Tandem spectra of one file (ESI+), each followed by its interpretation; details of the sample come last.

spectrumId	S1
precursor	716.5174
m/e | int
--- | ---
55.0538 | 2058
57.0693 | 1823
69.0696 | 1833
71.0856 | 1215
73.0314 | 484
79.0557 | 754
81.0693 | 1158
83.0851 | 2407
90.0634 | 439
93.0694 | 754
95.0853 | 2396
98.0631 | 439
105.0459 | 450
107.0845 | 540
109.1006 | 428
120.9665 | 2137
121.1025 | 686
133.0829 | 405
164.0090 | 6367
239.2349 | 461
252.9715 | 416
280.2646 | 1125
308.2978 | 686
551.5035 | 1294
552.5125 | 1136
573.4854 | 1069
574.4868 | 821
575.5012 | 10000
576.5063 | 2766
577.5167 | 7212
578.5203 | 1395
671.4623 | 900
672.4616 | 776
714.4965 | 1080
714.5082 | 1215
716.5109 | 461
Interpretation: By mass alone: 95.0853 C7H11+, 93.0694 C7H9+, 83.0851 C6H11+, 81.0693 C6H9+, 71.0856 C5H11+, 69.0696 C5H9+, 57.0693 C4H9+, 55.0538 C4H7+. Observed at 1175 s.

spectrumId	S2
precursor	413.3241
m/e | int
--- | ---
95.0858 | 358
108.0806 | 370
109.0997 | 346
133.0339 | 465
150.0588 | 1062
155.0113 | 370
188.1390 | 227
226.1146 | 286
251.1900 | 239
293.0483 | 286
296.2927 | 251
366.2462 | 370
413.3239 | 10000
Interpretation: By mass alone: 108.0806 C7H10N+, 95.0858 C7H11+. Observed at 1166 s.

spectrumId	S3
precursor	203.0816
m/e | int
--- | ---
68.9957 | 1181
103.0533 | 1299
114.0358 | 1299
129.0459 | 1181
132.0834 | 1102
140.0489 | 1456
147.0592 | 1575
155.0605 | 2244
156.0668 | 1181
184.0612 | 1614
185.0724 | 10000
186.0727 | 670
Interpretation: Ion C11H11N2O2+, likely [M+H]+ of C11H10N2O2; structure open. Observed at 1159 s.

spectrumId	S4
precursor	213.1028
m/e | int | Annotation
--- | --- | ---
86.0955 | 800 | 
98.0593 | 378 | C5H8NO+
125.0447 | 578 | 
129.0568 | 778 | C9H7N+•
142.0609 | 800 | 
142.8792 | 400 | 
143.0698 | 667 | 
144.0682 | 667 | C9H8N2+•
155.0595 | 1489 | 
155.0816 | 778 | 
165.0281 | 422 | 
165.1301 | 356 | 
168.0707 | 511 | 
169.0769 | 5269 | C11H9N2+ loss of C2H4O
170.0837 | 2979 | C11H10N2+•
171.0881 | 1067 | 
173.1031 | 689 | 
198.0797 | 3755 | C12H10N2O+•
199.0839 | 489 | 
213.1027 | 10000 | C13H13N2O+ (precursor)
Interpretation: [M+H]+ of C13H12N2O; best candidate, uncertain: Harmine, COc1ccc2c(c1)[nH]c1c(C)nccc12. This scan alone may not settle the call. Observed at 1171 s.
Possible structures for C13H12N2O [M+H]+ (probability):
  Harmine, COc1ccc2c(c1)[nH]c1c(C)nccc12, p=0.63
  4-Methoxy-1-methyl-9h-pyrido[3,4-b]indole, COc1cnc(C)c2[nH]c3ccccc3c12, p=0.11
  6-Methoxyharman, COc1ccc2[nH]c3c(C)nccc3c2c1, p=0.07
  none of these, p=0.19

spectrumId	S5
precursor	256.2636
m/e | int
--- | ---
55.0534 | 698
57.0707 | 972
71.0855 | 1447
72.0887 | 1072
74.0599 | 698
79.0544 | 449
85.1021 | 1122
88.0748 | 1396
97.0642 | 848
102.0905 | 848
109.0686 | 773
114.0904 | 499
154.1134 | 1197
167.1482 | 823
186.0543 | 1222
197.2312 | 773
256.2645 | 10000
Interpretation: Ion C16H34NO+, likely [M+H]+ of C16H33NO; structure open. Observed at 1172 s.

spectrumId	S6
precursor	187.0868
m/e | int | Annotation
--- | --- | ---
55.0183 | 533 | C3H3O+
65.0374 | 479 | 
68.0486 | 1012 | C4H6N+
69.0464 | 426 | 
83.0856 | 599 | 
89.0394 | 1145 | C7H5+ loss of C4H6N2O
90.0337 | 612 | C6H4N+ loss of C5H7NO
92.0483 | 413 | 
97.1027 | 320 | 
100.9453 | 413 | 
117.0458 | 439 | C7H5N2+ loss of C4H6O
130.0641 | 333 | 
132.0420 | 399 | 
145.0483 | 359 | 
145.0878 | 479 | C10H11N+•
158.1002 | 439 | 
187.0866 | 10000 | C11H11N2O+ (precursor)
Interpretation: Ion C11H11N2O+, likely [M+H]+ of C11H10N2O; structure open. Observed at 1165 s.
Possible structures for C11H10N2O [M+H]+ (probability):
  2-(2-benzofuranyl)-4,5-dihydro-1H-imidazole, c1ccc2oc(C3=NCCN3)cc2c1, p=0.36
  Deoxyvasicinone, O=c1c2ccccc2nc2n1CCC2, p=0.12
  2-[(E)-prop-1-enyl]-3H-quinazolin-4-one, CC=Cc1nc2ccccc2c(=O)[nH]1, p=0.03
  none of these, p=0.49

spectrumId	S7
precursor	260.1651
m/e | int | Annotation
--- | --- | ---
64.9767 | 661 | 
82.9440 | 306 | 
90.9760 | 274 | 
92.0664 | 581 | 
94.0600 | 629 | 
105.0326 | 355 | 
106.0499 | 468 | 
108.0443 | 645 | C6H6NO+
115.0534 | 613 | C9H7+
118.0659 | 839 | C8H8N+
119.0759 | 548 | 
123.0825 | 661 | 
129.0562 | 774 | 
130.0654 | 1161 | C9H8N+
130.9906 | 887 | 
131.0706 | 452 | 
136.0779 | 226 | 
146.0610 | 4678 | C9H8NO+
147.0668 | 2581 | 
148.0728 | 306 | 
156.0460 | 274 | 
158.0019 | 597 | 
175.0632 | 4436 | C10H9NO2+•
176.0637 | 371 | 
188.0707 | 1693 | C11H10NO2+ loss of C5H12
203.1797 | 710 | 
260.1649 | 10000 | C16H22NO2+ (precursor)
Interpretation: Likely 2-heptyl-3-hydroxy-4(1H)-Quinolone, CCCCCCCc1nc2ccccc2c(O)c1O (C16H21NO2, [M+H]+). Likely class: Quinolines and derivatives. This scan alone may not settle the call. Observed at 1182 s.
Possible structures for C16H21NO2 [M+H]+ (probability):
  2-heptyl-3-hydroxy-4(1H)-Quinolone, CCCCCCCc1nc2ccccc2c(O)c1O, p=0.75
  none of these, p=0.25

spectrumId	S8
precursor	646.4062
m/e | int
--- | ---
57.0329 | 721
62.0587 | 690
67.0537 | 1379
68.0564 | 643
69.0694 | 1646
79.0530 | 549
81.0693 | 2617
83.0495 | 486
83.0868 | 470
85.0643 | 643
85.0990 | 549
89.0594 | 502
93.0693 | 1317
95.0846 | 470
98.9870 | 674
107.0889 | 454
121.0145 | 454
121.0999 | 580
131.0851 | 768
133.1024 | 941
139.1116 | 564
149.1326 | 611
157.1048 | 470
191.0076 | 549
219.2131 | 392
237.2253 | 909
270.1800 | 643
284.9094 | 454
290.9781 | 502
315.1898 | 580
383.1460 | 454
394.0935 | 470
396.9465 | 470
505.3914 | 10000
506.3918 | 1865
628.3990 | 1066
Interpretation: By mass alone: 149.1326 C11H17+, 131.0851 C10H11+, 93.0693 C7H9+, 89.0594 C4H9O2+, 81.0693 C6H9+, 69.0694 C5H9+, 67.0537 C5H7+, 57.0329 C3H5O+. Observed at 1155 s.

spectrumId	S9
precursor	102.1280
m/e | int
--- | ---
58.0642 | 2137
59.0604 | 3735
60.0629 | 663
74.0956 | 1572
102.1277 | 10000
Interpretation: The ion is C6H16N+. This scan alone may not settle the call. Observed at 1169 s.

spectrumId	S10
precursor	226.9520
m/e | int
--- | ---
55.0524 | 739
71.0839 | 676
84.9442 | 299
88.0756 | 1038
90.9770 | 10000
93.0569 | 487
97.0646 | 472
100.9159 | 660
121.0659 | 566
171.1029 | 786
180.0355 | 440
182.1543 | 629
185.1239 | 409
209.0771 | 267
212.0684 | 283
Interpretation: Probably not a sample metabolite as such: salt cluster ion, C3H3O6Na4+. This scan alone may not settle the call. Observed at 1185 s.

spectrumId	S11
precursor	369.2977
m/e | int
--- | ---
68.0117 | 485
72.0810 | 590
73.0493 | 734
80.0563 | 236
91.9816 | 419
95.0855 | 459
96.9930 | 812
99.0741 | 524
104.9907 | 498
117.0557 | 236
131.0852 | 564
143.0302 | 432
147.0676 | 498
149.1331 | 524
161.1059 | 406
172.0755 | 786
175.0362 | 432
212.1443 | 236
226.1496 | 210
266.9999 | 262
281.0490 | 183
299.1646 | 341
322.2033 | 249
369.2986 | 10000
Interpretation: By mass alone: 149.1331 C11H17+, 131.0852 C10H11+, 95.0855 C7H11+, 72.0810 C4H10N+. Observed at 1181 s.

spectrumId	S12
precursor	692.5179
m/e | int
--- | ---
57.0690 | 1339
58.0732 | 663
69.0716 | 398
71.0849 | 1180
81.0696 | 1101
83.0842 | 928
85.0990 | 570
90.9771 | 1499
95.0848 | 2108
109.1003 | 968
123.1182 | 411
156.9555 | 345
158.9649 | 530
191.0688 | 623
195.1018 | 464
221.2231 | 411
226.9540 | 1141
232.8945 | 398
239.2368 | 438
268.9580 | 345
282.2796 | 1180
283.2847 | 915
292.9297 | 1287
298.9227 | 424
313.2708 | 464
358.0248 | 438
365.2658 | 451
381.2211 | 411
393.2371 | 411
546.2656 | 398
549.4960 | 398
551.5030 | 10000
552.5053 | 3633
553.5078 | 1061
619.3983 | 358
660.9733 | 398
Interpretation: By mass alone: 81.0696 C6H9+, 71.0849 C5H11+. Observed at 1152 s.

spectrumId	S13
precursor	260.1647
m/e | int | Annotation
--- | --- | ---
55.0545 | 721 | C4H7+
58.9948 | 494 | 
97.1048 | 681 | 
103.0551 | 320 | C8H7+
105.0436 | 294 | 
116.0504 | 441 | C8H6N+
119.0738 | 694 | C8H9N+•
120.0440 | 294 | C7H6NO+
128.9588 | 360 | 
129.0602 | 427 | 
130.0647 | 614 | C9H8N+
146.0595 | 3083 | C9H8NO+
147.0678 | 1482 | C9H9NO+•
148.0747 | 681 | 
158.0630 | 601 | 
161.0494 | 694 | 
162.0539 | 347 | 
174.0541 | 307 | 
175.0642 | 1655 | 
176.0665 | 521 | 
188.0715 | 2644 | C11H10NO2+ loss of C5H12
216.1017 | 521 | C13H14NO2+ loss of C3H8
260.1646 | 10000 | C16H22NO2+ (precursor)
Interpretation: [M+H]+ of C16H21NO2; best candidate, uncertain: 2-heptyl-3-hydroxy-4(1H)-Quinolone, CCCCCCCc1nc2ccccc2c(O)c1O. Likely class: Quinolines and derivatives. Observed at 1160 s.
Possible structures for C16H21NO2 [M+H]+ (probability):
  2-heptyl-3-hydroxy-4(1H)-Quinolone, CCCCCCCc1nc2ccccc2c(O)c1O, p=0.66
  none of these, p=0.34

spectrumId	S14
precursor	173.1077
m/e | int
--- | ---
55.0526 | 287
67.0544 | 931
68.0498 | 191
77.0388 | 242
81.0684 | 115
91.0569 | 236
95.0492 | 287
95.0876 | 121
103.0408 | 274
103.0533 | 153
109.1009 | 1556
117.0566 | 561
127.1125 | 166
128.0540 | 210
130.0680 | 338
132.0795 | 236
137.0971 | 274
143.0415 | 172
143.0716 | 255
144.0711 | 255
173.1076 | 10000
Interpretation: The ion is C11H13N2+. Observed at 1183 s.

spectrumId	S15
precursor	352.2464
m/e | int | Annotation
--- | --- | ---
61.0102 | 1188 | 
75.0256 | 385 | 
80.9483 | 1045 | 
81.0183 | 10000 | CH5O4+
82.0173 | 385 | 
90.9776 | 748 | 
91.0526 | 429 | 
94.0266 | 2817 | C3H5NNaO+
97.1013 | 319 | 
99.0608 | 704 | 
101.0417 | 440 | 
101.0572 | 550 | 
103.0581 | 704 | 
108.0422 | 682 | C4H7NNaO+
113.0766 | 572 | 
120.0813 | 330 | 
127.0910 | 517 | 
136.0752 | 715 | C8H10NO+
137.0824 | 638 | 
148.9345 | 341 | 
150.0910 | 1012 | C9H12NO+
151.0930 | 396 | 
156.9548 | 440 | 
156.9686 | 418 | 
164.1054 | 363 | 
165.1135 | 3103 | 
166.1143 | 462 | 
172.0776 | 264 | 
192.0966 | 572 | 
194.1163 | 5205 | C9H17NNaO2+
195.1211 | 341 | 
209.1156 | 385 | 
210.1057 | 275 | 
211.0949 | 440 | C9H16NaO4+
211.1104 | 385 | 
251.2775 | 385 | 
Interpretation: Ion C18H35NNaO4+, likely [M+Na]+ of C18H35NO4; structure open. This scan alone may not settle the call. Observed at 1171 s.
Possible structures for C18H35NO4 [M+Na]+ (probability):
  CCCCCCCCC1OOC(CCCCCCCC(N)=O)O1 (in silico), p=0.11
  none of these, p=0.89

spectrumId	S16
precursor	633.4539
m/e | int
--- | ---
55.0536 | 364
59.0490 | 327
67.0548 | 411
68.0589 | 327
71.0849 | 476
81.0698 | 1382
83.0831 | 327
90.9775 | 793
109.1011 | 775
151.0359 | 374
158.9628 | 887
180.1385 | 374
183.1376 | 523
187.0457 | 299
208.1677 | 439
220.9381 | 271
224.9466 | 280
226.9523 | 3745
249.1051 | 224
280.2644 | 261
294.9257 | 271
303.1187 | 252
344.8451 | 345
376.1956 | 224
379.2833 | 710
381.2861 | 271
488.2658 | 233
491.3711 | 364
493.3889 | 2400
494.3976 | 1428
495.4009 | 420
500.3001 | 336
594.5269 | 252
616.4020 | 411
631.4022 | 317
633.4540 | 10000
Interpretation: By mass alone: 109.1011 C8H13+, 81.0698 C6H9+, 71.0849 C5H11+, 67.0548 C5H7+, 59.0490 C3H7O+, 55.0536 C4H7+. Observed at 1150 s.

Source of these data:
Organism: Pseudomonas aeruginosa
Instrument: timsTOF Pro
Run details: strain: isolate F2059; time: grown to OD600 about 2; material: bacterial cell pellet; extract: methanol; medium: LB medium; method: reversed-phase C18 LC-MS, ESI positive, timsTOF Pro
Data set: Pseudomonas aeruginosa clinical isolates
